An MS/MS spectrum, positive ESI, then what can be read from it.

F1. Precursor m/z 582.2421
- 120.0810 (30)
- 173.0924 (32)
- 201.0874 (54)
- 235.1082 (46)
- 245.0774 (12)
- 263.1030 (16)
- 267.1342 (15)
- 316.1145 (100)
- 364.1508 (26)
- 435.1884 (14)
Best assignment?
By mass alone: 120.0810 C8H10N+. Commonly read as 120.0810 (phenylalanine immonium), though other structures fit. Elutes at 101 s.

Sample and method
Organism or sample type: Streptomyces sp.
Acquired on: Q Exactive
Preparation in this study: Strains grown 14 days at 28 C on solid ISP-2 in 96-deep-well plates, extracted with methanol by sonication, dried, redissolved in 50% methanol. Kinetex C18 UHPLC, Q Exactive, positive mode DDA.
Extract: methanol
Method: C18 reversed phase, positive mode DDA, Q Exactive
Time: 14 days
Medium: ISP-2 agar
Material: culture extract
Dataset: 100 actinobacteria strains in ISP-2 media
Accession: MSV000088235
